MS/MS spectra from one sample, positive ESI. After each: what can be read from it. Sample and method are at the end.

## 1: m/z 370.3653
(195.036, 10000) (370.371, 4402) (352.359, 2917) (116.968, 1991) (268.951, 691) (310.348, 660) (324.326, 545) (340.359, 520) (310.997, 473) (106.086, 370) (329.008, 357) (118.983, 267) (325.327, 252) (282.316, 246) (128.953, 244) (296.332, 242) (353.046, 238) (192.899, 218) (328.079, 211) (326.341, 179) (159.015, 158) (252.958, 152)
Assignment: Ion formula probably C23H48NO2+. A better scan would help confirm this. It comes off at 36.3 min.

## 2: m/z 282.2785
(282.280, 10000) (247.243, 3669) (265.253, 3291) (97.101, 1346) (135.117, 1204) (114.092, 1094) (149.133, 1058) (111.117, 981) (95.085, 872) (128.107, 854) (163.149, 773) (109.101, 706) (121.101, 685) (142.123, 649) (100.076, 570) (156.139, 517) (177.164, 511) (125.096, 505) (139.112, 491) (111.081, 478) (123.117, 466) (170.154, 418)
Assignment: A weak lead: FA 18:1 amide, C18H35NO, [M+H]+. Estimated probability 0.61. It comes off at 36.6 min.
Fragment ions: 95.085: C7H11+; 97.101: C7H13+; 100.076: C5H10NO+; 109.101: C8H13+; 111.081: C7H11O+; 111.117: C8H15+; 114.092: C6H12NO+; 121.101: C9H13+; 123.117: C9H15+; 125.096: C8H13O+; 128.107: C7H14NO+; 135.117: C10H15+; 139.112: C9H15O+; 142.123: C8H16NO+; 149.133: C11H17+; 156.139: C9H18NO+; 170.154: C10H20NO+; 247.243: C18H31+ (H2O + NH3 lost); 265.253: C18H33O+ (NH3 lost); 282.280: precursor

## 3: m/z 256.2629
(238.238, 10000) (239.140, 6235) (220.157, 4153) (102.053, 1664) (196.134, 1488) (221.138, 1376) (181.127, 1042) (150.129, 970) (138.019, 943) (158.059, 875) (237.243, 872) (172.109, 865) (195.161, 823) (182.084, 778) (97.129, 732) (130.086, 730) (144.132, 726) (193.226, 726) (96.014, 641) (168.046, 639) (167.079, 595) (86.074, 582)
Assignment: Ion formula probably C16H34NO+. Much of the strong signal is not assigned to this ion. It comes off at 37.6 min.

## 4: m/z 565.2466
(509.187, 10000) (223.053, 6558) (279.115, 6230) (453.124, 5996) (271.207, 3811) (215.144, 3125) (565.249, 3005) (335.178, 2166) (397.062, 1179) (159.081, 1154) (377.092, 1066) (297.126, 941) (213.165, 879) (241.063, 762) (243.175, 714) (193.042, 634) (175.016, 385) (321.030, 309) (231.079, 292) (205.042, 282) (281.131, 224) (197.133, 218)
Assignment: Ion formula probably C29H43O7P2+. Estimated probability 0.58. It comes off at 37.7 min.
Fragment ions: 159.081: C11H11O+; 213.165: C16H21+; 215.144: C15H19O+; 223.053: C11H12O3P+; 241.063: C11H14O4P+; 243.175: C17H23O+; 271.207: C19H27O+; 279.115: C15H20O3P+; 297.126: C15H22O4P+; 335.178: C19H28O3P+; 377.092: C15H23O7P2+; 397.062: C17H19O7P2+; 453.124: C21H27O7P2+; 509.187: C25H35O7P2+ (C4H8 lost); 565.249: precursor

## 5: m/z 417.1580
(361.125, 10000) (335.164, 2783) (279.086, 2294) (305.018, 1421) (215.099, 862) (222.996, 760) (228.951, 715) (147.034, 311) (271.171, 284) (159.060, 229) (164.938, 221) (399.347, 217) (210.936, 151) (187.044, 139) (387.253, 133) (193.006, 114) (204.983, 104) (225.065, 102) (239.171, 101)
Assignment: Ion formula probably C19H31O6P2+. A better scan would help confirm this. Much of the strong signal is not assigned to this ion. It comes off at 37.3 min.

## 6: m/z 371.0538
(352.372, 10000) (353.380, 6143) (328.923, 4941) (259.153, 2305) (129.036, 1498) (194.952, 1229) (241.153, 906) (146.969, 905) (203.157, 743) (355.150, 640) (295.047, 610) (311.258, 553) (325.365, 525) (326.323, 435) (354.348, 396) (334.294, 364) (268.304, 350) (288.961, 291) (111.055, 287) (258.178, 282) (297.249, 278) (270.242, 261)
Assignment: Reads as metal adduct ion. A better scan would help confirm this. Estimated probability 0.76. It comes off at 36.3 min.

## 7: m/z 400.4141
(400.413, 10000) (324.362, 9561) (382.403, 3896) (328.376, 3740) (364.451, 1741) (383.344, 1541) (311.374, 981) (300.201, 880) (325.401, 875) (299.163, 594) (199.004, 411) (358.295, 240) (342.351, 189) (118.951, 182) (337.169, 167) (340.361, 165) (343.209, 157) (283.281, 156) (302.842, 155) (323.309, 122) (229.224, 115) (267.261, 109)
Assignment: Ion formula probably C25H54NO2+. It comes off at 36.4 min.

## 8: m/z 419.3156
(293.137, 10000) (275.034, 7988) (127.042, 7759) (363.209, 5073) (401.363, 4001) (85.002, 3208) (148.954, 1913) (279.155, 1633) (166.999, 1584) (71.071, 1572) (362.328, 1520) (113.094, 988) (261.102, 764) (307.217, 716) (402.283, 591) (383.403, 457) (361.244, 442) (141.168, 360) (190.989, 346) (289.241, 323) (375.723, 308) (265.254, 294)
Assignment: Ion formula probably C26H43O4+. A better scan would help confirm this. Much of the strong signal is not assigned to this ion. It comes off at 36.6 min.

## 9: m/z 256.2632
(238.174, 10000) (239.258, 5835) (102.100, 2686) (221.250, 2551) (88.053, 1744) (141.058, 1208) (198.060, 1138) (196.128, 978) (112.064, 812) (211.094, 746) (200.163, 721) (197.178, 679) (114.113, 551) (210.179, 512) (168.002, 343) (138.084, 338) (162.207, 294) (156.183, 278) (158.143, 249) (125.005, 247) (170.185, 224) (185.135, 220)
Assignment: Ion formula probably C16H34NO+. A better scan would help confirm this. Much of the strong signal is not assigned to this ion. It comes off at 36.4 min.

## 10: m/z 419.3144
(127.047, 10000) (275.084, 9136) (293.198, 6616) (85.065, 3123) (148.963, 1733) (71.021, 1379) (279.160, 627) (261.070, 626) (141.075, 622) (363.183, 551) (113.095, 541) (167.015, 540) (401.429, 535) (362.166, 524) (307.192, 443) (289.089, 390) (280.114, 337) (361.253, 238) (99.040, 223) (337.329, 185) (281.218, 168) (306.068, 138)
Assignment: Ion formula C26H43O4+; adduct and structure open. A better scan would help confirm this. Much of the strong signal is not assigned to this ion. It comes off at 37.6 min.

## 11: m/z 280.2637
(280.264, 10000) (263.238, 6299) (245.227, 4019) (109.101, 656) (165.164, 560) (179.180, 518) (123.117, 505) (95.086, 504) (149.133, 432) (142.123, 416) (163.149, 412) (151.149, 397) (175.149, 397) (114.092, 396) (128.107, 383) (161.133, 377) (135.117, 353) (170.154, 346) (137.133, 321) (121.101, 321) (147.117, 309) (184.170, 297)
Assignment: Ion formula probably C18H34NO+. Estimated probability 0.84. It comes off at 36.5 min.
Fragment ions: 95.086: C7H11+; 109.101: C8H13+; 114.092: C6H12NO+; 121.101: C9H13+; 123.117: C9H15+; 128.107: C7H14NO+; 135.117: C10H15+; 137.133: C10H17+; 142.123: C8H16NO+; 147.117: C11H15+; 149.133: C11H17+; 151.149: C11H19+; 163.149: C12H19+; 165.164: C12H21+; 170.154: C10H20NO+; 179.180: C13H23+; 184.170: C11H22NO+ (C7H12 lost); 245.227: C18H29+ (H2O + NH3 lost); 263.238: C18H31O+ (NH3 lost); 280.264: precursor

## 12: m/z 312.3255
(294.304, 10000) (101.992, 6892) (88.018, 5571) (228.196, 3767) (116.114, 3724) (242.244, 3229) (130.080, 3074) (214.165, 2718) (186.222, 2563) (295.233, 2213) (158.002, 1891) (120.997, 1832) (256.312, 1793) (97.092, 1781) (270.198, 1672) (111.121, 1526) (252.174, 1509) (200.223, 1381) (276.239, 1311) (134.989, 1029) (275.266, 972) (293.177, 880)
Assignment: Ion formula probably C20H42NO+. It comes off at 36.7 min.

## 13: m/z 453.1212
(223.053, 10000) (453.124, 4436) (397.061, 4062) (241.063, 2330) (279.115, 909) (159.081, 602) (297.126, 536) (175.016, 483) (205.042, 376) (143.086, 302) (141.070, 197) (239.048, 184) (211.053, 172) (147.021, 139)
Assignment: Tentative formulas, best first: C21H27O7P2+ 0.29. Neutral losses: C4H8 to 397.061. It comes off at 36.9 min.

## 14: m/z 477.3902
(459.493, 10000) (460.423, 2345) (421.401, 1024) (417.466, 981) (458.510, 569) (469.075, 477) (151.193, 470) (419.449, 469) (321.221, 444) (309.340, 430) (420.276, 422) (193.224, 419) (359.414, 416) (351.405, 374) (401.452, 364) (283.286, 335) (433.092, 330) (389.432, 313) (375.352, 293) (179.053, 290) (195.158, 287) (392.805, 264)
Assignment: Ion formula probably C28H54NaO4+. This ion alone may not settle the call. It comes off at 36.2 min.

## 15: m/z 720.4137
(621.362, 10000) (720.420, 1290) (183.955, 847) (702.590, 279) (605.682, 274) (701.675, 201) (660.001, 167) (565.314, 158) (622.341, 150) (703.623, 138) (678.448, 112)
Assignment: Tentative formulas, best first: C39H62NO9S+ 0.08. It comes off at 36.9 min.

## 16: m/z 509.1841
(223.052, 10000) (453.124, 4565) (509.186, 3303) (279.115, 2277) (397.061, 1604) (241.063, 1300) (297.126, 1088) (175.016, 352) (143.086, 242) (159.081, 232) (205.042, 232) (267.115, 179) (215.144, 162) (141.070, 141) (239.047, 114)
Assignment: Reads as metal adduct ion. Estimated probability 0.66. It comes off at 36.7 min.

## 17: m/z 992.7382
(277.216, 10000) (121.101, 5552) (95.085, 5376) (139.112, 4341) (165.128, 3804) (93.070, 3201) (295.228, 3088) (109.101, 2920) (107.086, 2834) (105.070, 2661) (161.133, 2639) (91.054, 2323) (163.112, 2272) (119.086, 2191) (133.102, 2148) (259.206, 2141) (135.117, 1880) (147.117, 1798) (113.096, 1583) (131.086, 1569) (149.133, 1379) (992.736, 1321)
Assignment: Ion formula probably C57H102NO12+. It comes off at 36.2 min.
Fragment ions: 91.054: C7H7+; 93.070: C7H9+; 95.085: C7H11+; 105.070: C8H9+; 107.086: C8H11+; 109.101: C8H13+; 113.096: C7H13O+; 119.086: C9H11+; 121.101: C9H13+; 131.086: C10H11+; 133.102: C10H13+; 135.117: C10H15+; 139.112: C9H15O+; 147.117: C11H15+; 149.133: C11H17+; 161.133: C12H17+; 163.112: C11H15O+; 165.128: C11H17O+; 259.206: C18H27O+; 277.216: C18H29O2+; 295.228: C18H31O3+; 992.736: precursor

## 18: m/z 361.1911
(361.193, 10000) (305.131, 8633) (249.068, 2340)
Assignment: Ion formula probably C21H30O3P+. Class: Benzene and substituted derivatives. Estimated probability 0.63. It comes off at 37.1 min.
Fragment ions: 249.068: C13H14O3P+; 305.131: C17H22O3P+ (C4H8 lost); 361.193: precursor
Ranked candidates for C21H29O3P [M+H]+: CC(C)(C)c1ccc(OP(C)(=O)Oc2ccc(C(C)(C)C)cc2)cc1 (0.19); CC(C)(C)c1ccccc1OP(C)(=O)Oc1ccccc1C(C)(C)C (in silico) (0.03); something else (0.78)

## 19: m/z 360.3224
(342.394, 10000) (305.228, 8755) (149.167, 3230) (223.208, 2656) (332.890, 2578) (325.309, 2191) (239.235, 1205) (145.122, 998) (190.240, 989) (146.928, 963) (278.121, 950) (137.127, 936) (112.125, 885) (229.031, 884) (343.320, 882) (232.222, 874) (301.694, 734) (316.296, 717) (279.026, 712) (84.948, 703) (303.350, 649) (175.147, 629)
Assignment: Ion formula C22H43NNaO+; adduct and structure open. This ion alone may not settle the call. Much of the strong signal is not assigned to this ion. It comes off at 37.3 min.

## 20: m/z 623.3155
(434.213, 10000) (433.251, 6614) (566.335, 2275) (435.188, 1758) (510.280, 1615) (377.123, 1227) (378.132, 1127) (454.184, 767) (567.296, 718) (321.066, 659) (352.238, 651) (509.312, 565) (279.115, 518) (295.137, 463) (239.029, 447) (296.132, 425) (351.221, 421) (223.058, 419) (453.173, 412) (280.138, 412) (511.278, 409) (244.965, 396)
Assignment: C33H51O7P2+; most likely C33H50O7P2 as [M+H]+. No structure assigned. The selected precursor is its M+2 isotope peak. Estimated probability 0.76. It comes off at 36.7 min.

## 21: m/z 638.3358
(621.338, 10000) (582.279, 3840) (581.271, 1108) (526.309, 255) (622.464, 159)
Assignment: Ion formula probably C33H54NO7P2+. This ion alone may not settle the call. Estimated probability 0.61. It comes off at 37.6 min.
Fragment ions: 621.338: C33H53NO6P2+•

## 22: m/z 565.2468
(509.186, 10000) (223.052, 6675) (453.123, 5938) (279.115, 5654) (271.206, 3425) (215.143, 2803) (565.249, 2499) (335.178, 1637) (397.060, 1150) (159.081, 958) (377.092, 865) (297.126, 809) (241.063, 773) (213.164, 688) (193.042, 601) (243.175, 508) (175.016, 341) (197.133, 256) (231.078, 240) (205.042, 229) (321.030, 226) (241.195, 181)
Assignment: Ion formula probably C29H43O7P2+. Estimated probability 0.58. It comes off at 36.6 min.
Fragment ions: 159.081: C11H11O+; 213.164: C16H21+; 215.143: C15H19O+; 223.052: C11H12O3P+; 241.063: C11H14O4P+; 243.175: C17H23O+; 271.206: C19H27O+; 279.115: C15H20O3P+; 297.126: C15H22O4P+; 335.178: C19H28O3P+; 377.092: C15H23O7P2+; 397.060: C17H19O7P2+; 453.123: C21H27O7P2+; 509.186: C25H35O7P2+ (C4H8 lost); 565.249: precursor

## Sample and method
Species: Homo sapiens
Mass spectrometer: LTQ Orbitrap Velos
Sample metadata: treatment: icMERS-CoV infection; method: lipidomics, positive mode; time: 7 hours; material: Calu-3 2B4 cells
Dataset: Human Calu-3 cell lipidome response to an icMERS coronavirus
